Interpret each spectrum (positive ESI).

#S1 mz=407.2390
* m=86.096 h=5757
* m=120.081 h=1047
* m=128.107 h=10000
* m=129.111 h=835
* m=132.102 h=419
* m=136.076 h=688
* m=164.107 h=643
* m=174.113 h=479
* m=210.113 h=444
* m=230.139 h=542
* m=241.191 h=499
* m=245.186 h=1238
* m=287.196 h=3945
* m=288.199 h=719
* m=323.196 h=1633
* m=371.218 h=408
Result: Precursor loses C6H10O5 to 245.186. Formula candidates: C18H35N2O8+ (score 0.51, explains 92%). Top candidate: [M+H]+ of C18H34N2O8. Under C18H35N2O8+: main product ions: 371.218 C18H31N2O6+, 323.196 C17H27N2O4+, 287.196 C14H27N2O4+, 245.186 C12H25N2O3+, 241.191 C13H25N2O2+, 230.139 C11H20NO4+, 210.113 C11H16NO3+, 174.113 C8H16NO3+, 164.107 C10H14NO+, 136.076 C8H10NO+, 132.102 C6H14NO2+, 128.107 C7H14NO+, 120.081 C8H10N+, 86.096 C5H12N+. RT = 157 s

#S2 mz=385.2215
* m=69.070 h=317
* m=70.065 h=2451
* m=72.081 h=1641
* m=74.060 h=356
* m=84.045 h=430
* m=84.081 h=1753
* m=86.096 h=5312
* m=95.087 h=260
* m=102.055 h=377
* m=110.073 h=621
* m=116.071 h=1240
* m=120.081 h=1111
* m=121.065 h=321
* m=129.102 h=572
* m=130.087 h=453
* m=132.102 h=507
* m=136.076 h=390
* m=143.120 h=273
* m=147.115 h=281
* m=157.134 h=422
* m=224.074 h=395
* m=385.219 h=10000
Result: By mass alone: 120.081 C8H10N+, 116.071 C5H10NO2+, 102.055 C4H8NO2+, 86.096 C5H12N+, 84.081 C5H10N+, 84.045 C4H6NO+, 74.060 C3H8NO+, 72.081 C4H10N+, 70.065 C4H8N+, 69.070 C5H9+. Possible markers: 120.081 (phenylalanine immonium), 86.096 (leucine or isoleucine immonium), 84.081 (lysine or pipecolate immonium). RT = 158 s

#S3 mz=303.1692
* m=84.081 h=701 "C5H10N+"
* m=86.096 h=702 "C5H12N+"
* m=124.076 h=2285 "C7H10NO+"
* m=180.102 h=10000 "C10H14NO2+"
* m=181.105 h=1317
* m=303.169 h=508 "C17H23N2O3+ precursor"
Result: Ion formula probably C17H23N2O3+. Confidence 0.53. RT = 160 s

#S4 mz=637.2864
* m=86.096 h=1279 "C5H12N+"
* m=140.071 h=4619 "C7H10NO2+"
* m=148.076 h=2720 "C9H10NO+"
* m=164.070 h=6997 "C9H10NO2+"
* m=166.086 h=10000 "C9H12NO2+"
* m=167.090 h=1016
* m=174.055 h=1270 "C10H8NO2+"
* m=287.138 h=2053 "C16H19N2O3+"
* m=297.122 h=1162
* m=307.164 h=2195
* m=311.138 h=9917
* m=312.143 h=3938
* m=313.153 h=3850
* m=314.158 h=907
* m=337.118 h=2915
* m=338.124 h=1631 "C16H20NO7+"
* m=339.133 h=2465
* m=385.139 h=1725
* m=452.218 h=9087 "C25H30N3O5+"
* m=453.221 h=2874
* m=478.197 h=1584
* m=619.276 h=988 "C33H39N4O8+ (H2O lost)"
Result: Ion formula probably C33H41N4O9+. Confidence 0.74. RT = 161 s

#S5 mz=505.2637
* m=70.065 h=4580 "C4H8N+"
* m=72.081 h=3054 "C4H10N+"
* m=84.044 h=1218 "C4H6NO+"
* m=84.081 h=1428 "C5H10N+"
* m=86.096 h=10000 "C5H12N+"
* m=104.053 h=1268
* m=110.071 h=1101 "C5H8N3+"
* m=116.071 h=1434 "C5H10NO2+"
* m=118.069 h=2092
* m=120.081 h=3611 "C8H10N+"
* m=126.055 h=728 "C6H8NO2+"
* m=129.102 h=1230 "C6H13N2O+"
* m=136.076 h=1121 "C8H10NO+"
* m=169.134 h=908 "C9H17N2O+"
* m=185.165 h=729 "C10H21N2O+"
* m=197.129 h=689 "C10H17N2O2+"
* m=201.124 h=782 "C9H17N2O3+"
* m=217.137 h=711
* m=229.154 h=730 "C11H21N2O3+"
* m=231.152 h=1282
* m=243.134 h=1333 "C11H19N2O4+"
* m=259.147 h=1121 "C20H19+"
Result: Likely formula C25H36N4O7 ([M+H]+, ion C25H37N4O7+). Confidence 0.90. RT = 159 s

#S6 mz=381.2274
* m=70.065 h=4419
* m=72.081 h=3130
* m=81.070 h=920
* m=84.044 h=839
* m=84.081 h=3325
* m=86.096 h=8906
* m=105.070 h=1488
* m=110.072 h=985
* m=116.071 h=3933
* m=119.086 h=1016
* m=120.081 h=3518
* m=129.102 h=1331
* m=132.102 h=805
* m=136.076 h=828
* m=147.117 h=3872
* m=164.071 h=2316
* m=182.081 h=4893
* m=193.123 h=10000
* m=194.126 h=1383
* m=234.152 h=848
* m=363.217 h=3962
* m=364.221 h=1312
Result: Precursor loses H2O to 363.217. By mass alone: 147.117 C11H15+, 120.081 C8H10N+, 119.086 C9H11+, 116.071 C5H10NO2+, 105.070 C8H9+, 86.096 C5H12N+, 84.081 C5H10N+, 84.044 C4H6NO+, 81.070 C6H9+, 72.081 C4H10N+, 70.065 C4H8N+. Possible markers: 120.081 (phenylalanine immonium), 86.096 (leucine or isoleucine immonium), 84.081 (lysine or pipecolate immonium). Formula candidates: C22H29N4O2+ (score 0.27, explains 90%). RT = 162 s

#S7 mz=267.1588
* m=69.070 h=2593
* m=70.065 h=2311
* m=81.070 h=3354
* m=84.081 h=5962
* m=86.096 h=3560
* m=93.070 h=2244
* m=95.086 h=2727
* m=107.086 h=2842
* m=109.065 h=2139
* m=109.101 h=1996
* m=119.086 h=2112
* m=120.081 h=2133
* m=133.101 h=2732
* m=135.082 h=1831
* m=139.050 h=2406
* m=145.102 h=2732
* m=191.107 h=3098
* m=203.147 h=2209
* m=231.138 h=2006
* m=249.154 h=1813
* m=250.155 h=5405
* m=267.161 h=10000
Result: Precursor loses 2 H2O to 231.138. By mass alone: 145.102 C11H13+, 133.101 C10H13+, 120.081 C8H10N+, 119.086 C9H11+, 109.101 C8H13+, 107.086 C8H11+, 95.086 C7H11+, 93.070 C7H9+, 86.096 C5H12N+, 84.081 C5H10N+, 81.070 C6H9+, 70.065 C4H8N+, 69.070 C5H9+. Possible markers: 120.081 (phenylalanine immonium), 86.096 (leucine or isoleucine immonium), 84.081 (lysine or pipecolate immonium). RT = 158 s

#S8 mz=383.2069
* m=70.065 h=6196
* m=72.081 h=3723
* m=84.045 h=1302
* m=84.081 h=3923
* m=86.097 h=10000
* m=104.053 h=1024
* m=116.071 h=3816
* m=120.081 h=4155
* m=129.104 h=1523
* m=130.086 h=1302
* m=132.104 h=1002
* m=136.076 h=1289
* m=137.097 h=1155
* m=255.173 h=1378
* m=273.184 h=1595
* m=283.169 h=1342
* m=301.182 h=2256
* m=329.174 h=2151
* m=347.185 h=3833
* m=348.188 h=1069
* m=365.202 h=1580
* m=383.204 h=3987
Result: Precursor loses 2 H2O to 347.185, 3 H2O to 329.174. By mass alone: 120.081 C8H10N+, 116.071 C5H10NO2+, 86.097 C5H12N+, 84.081 C5H10N+, 84.045 C4H6NO+, 72.081 C4H10N+, 70.065 C4H8N+. Possible markers: 120.081 (phenylalanine immonium), 86.097 (leucine or isoleucine immonium), 84.081 (lysine or pipecolate immonium). Formula candidates: C21H27N4O3+ (score 0.18, explains 85%). RT = 160 s

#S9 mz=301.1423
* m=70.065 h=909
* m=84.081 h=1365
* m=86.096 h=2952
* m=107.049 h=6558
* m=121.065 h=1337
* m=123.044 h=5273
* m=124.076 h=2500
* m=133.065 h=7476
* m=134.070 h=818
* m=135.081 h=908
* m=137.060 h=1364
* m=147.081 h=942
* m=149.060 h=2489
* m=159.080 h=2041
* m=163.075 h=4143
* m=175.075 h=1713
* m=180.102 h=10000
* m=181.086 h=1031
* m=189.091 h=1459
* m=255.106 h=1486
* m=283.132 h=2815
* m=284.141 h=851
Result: Precursor loses H2O to 283.132. By mass alone: 86.096 C5H12N+, 84.081 C5H10N+, 70.065 C4H8N+. Possible markers: 86.096 (leucine or isoleucine immonium). RT = 163 s

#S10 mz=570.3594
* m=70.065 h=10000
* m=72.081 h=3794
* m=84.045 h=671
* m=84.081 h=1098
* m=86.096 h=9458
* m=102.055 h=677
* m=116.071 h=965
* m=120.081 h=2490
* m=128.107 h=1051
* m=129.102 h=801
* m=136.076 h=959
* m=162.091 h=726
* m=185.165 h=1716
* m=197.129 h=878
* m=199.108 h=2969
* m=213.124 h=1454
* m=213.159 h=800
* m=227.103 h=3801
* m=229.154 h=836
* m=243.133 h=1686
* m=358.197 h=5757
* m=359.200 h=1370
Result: By mass alone: 120.081 C8H10N+, 116.071 C5H10NO2+, 102.055 C4H8NO2+, 86.096 C5H12N+, 84.081 C5H10N+, 84.045 C4H6NO+, 72.081 C4H10N+, 70.065 C4H8N+. Possible markers: 120.081 (phenylalanine immonium), 86.096 (leucine or isoleucine immonium), 70.065 (proline immonium). RT = 163 s

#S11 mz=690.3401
* m=70.065 h=4019 "C4H8N+"
* m=72.081 h=630 "C4H10N+"
* m=84.081 h=605 "C5H10N+"
* m=86.096 h=2512 "C5H12N+"
* m=116.071 h=1525 "C5H10NO2+"
* m=120.081 h=542 "C8H10N+"
* m=129.102 h=453 "C6H13N2O+"
* m=213.124 h=10000 "C10H17N2O3+"
* m=214.127 h=1088
* m=301.121 h=446
* m=329.115 h=576
Result: Ion formula probably C30H52N5O11S+. A better scan would help confirm this. Confidence 0.89. RT = 159 s

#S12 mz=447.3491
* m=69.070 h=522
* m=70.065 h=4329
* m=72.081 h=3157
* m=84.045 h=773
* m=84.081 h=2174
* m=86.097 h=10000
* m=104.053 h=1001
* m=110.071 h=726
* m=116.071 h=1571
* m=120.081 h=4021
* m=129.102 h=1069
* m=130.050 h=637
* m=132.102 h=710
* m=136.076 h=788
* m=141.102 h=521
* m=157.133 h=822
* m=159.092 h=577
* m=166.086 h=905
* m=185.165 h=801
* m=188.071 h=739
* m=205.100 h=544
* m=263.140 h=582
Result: By mass alone: 130.050 C5H8NO3+, 120.081 C8H10N+, 116.071 C5H10NO2+, 86.097 C5H12N+, 84.081 C5H10N+, 84.045 C4H6NO+, 72.081 C4H10N+, 70.065 C4H8N+, 69.070 C5H9+. Possible markers: 120.081 (phenylalanine immonium), 86.097 (leucine or isoleucine immonium), 84.081 (lysine or pipecolate immonium). RT = 162 s

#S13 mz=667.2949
* m=70.065 h=3638 "C4H8N+"
* m=72.081 h=2465 "C4H10N+"
* m=84.044 h=951 "C4H6NO+"
* m=84.081 h=1576 "C5H10N+"
* m=86.096 h=5752 "C5H12N+"
* m=102.055 h=717 "C4H8NO2+"
* m=110.071 h=626 "C5H8N3+"
* m=116.071 h=898 "C5H10NO2+"
* m=120.081 h=2281 "C8H10N+"
* m=122.060 h=813 "C7H8NO+"
* m=129.102 h=1312 "C6H13N2O+"
* m=136.076 h=1233 "C8H10NO+"
* m=140.071 h=3882 "C7H10NO2+"
* m=148.076 h=3828 "C9H10NO+"
* m=287.138 h=3091 "C16H19N2O3+"
* m=305.149 h=10000 "C16H21N2O4+"
* m=306.152 h=2001
* m=327.133 h=2408 "C18H19N2O4+"
* m=341.149 h=1394 "C19H21N2O4+"
* m=367.129 h=732 "C20H19N2O5+"
* m=482.229 h=3247
* m=483.232 h=928
Result: Ion formula probably C34H43N4O10+. Confidence 0.52. RT = 157 s

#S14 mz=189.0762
* m=83.049 h=1169 "C5H7O+"
* m=85.028 h=10000 "C4H5O2+"
* m=86.032 h=555
* m=86.096 h=679
* m=111.044 h=1444 "C6H7O2+ (C2H6O3 lost)"
* m=127.039 h=814 "C6H7O3+ (C2H6O2 lost)"
* m=129.055 h=1764 "C6H9O3+ (C2H4O2 lost)"
* m=148.076 h=1730
* m=162.055 h=2944
* m=171.066 h=485 "C8H11O4+ (H2O lost)"
Result: Ion formula probably C8H13O5+. Confidence 0.77. RT = 160 s.
Ranked candidates for C8H14O6 [M+H-H2O]+: 2-O-acetyl-rhamnose, CC(=O)OC1C(O)OC(C)C(O)C1O: 0.15; other: 0.85

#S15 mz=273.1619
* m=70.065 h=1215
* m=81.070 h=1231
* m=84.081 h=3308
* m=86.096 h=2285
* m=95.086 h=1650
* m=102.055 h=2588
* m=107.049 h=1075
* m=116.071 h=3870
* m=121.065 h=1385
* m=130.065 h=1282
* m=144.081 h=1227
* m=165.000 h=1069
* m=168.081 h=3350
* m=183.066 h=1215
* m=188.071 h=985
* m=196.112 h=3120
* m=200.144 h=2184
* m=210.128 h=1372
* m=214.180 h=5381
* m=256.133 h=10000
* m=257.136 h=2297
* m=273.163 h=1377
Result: By mass alone: 144.081 C10H10N+, 130.065 C9H8N+, 116.071 C5H10NO2+, 102.055 C4H8NO2+, 95.086 C7H11+, 86.096 C5H12N+, 84.081 C5H10N+, 81.070 C6H9+, 70.065 C4H8N+. Possible markers: 86.096 (leucine or isoleucine immonium), 84.081 (lysine or pipecolate immonium). RT = 162 s

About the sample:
Organism: Mus musculus
Instrument: Q-Exactive
Preparation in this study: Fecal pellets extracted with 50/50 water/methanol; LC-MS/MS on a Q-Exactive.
Extract: 50/50 water/methanol
Cage: 3
Treatment: room air control
Medium: high-fat diet
Genotype: LDLR knockout
Time: collection 1
Material: feces
Setting: On counter
Dose: 8 weeks
Latitude and longitude as deposited: 32.84 N, 117.26 W
Data set: Mouse Fecal Metabolites
